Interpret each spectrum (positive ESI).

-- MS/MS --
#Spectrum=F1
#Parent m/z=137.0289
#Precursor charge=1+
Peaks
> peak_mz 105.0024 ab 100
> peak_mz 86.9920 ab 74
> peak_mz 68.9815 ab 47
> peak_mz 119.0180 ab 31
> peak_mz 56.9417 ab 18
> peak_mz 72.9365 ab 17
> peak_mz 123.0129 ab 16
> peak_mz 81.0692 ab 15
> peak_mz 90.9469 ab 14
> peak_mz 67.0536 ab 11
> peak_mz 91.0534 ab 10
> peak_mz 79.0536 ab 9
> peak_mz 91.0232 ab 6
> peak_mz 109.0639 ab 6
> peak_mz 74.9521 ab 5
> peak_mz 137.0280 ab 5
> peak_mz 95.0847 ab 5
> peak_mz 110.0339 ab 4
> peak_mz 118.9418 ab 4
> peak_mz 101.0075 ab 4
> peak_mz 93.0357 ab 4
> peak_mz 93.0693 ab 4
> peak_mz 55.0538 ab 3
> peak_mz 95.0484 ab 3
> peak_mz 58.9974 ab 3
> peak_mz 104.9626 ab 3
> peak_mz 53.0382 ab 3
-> Reads as magnesium adduct ion (MgC2H9O5+). This scan alone may not settle the call. Confidence 0.78. RT 47 s.

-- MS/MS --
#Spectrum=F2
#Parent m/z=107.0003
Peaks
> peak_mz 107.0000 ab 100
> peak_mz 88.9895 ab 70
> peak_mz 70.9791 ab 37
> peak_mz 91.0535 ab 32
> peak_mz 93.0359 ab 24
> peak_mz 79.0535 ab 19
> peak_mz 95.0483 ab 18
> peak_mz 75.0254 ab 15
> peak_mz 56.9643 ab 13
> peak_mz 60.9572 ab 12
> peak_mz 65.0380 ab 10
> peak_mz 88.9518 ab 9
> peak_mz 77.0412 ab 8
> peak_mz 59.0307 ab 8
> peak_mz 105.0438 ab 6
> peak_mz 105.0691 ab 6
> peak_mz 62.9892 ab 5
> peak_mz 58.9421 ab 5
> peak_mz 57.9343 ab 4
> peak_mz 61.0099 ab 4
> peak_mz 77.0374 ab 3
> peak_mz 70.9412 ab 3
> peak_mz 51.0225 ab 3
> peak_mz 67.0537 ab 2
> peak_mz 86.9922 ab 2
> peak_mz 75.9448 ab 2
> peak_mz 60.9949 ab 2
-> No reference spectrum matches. No formula scored well. Mass differences fit H2O to 88.9895, 2 H2O to 70.9791, C2H6O to 60.9572. RT 47 s.

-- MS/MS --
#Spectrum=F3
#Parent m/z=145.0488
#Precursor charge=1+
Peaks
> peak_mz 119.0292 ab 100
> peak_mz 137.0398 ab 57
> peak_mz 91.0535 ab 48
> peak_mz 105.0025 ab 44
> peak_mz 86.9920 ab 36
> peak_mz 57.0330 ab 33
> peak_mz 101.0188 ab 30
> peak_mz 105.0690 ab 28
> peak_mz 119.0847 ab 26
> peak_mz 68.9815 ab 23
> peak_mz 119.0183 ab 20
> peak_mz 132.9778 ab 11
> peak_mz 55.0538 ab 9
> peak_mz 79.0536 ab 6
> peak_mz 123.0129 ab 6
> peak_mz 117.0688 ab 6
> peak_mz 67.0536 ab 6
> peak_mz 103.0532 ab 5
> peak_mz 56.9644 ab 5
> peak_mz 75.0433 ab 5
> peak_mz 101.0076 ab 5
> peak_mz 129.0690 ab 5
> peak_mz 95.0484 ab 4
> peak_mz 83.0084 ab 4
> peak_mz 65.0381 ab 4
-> Best ion formula, uncertain: C6H9O4+. Another ion of the same compound would help confirm this. Much of the strong signal is not assigned to this ion. RT 47 s.

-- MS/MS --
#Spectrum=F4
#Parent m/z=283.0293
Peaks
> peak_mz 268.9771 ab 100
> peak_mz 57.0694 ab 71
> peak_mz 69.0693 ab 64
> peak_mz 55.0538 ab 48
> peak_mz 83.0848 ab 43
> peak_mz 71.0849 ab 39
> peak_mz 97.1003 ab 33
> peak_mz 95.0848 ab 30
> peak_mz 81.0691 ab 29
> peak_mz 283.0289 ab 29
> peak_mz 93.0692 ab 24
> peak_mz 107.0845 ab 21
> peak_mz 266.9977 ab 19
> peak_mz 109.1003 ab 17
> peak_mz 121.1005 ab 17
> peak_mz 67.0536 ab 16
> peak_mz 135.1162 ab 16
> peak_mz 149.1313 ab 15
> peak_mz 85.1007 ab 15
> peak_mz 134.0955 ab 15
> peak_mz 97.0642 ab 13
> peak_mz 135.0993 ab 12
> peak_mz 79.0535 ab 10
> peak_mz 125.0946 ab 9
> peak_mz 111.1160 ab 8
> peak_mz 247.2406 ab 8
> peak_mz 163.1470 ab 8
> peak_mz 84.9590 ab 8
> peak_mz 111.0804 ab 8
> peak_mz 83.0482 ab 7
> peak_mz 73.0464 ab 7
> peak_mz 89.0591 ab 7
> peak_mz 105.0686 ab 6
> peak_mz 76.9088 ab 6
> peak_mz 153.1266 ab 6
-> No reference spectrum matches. No formula scored well. Fragments with one fitting formula: 69.0693 C5H9+, 57.0694 C4H9+, 55.0538 C4H7+. RT 46 s.

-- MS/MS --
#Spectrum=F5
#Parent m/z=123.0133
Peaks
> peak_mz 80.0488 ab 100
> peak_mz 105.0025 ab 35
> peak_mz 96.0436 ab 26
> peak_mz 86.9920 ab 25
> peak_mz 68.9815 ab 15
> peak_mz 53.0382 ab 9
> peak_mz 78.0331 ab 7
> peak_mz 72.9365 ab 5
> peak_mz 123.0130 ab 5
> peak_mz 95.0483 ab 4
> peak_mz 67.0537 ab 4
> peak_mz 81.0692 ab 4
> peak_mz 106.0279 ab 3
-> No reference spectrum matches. No formula scored well. Mass differences fit H2O to 105.0025, 2 H2O to 86.9920, 3 H2O to 68.9815. Fragments with one fitting formula: 78.0331 C5H4N+. RT 48 s.

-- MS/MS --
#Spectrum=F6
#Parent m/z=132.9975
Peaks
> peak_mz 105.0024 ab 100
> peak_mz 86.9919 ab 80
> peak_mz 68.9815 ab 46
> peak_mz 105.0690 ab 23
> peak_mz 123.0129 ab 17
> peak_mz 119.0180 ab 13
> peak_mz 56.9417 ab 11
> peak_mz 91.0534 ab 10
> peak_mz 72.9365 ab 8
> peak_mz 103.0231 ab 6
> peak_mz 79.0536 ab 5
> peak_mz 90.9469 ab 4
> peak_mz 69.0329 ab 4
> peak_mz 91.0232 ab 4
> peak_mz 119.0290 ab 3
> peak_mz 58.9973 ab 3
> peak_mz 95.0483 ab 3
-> Reads as magnesium adduct ion (MgC2H5O5+). Confidence 0.77. RT 47 s.

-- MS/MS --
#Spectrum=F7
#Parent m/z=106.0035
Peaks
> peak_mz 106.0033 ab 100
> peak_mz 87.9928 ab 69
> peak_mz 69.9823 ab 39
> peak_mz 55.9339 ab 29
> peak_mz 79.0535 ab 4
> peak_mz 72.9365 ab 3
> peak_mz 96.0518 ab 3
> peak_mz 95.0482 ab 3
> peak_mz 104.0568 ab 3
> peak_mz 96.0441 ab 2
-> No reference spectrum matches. No formula scored well. Mass differences fit H2O to 87.9928, 2 H2O to 69.9823. RT 47 s.

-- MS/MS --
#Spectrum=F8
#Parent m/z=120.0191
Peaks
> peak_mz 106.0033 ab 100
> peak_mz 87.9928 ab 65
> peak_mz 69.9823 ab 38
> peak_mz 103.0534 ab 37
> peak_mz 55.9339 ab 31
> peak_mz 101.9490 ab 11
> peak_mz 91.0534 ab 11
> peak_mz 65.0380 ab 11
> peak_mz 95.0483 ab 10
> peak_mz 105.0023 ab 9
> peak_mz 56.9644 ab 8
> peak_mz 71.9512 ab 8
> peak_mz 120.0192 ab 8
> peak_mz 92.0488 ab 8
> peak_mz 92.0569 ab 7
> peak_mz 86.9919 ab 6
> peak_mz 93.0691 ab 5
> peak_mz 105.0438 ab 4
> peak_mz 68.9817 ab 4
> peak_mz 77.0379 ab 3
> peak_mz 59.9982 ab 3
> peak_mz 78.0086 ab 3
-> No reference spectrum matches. No formula scored well. Mass differences fit CH4O to 87.9928. Fragments with one fitting formula: 65.0380 C5H5+. RT 46 s.

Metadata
Sample origin: Homo sapiens
Acquired on: Orbitrap Fusion Lumos
Extract: cold ethanol protein precipitation
Group: suite 2 material B
Material: plasma (NIST RM 8231 suite)
Method: C18 HSS T3, positive mode
Title: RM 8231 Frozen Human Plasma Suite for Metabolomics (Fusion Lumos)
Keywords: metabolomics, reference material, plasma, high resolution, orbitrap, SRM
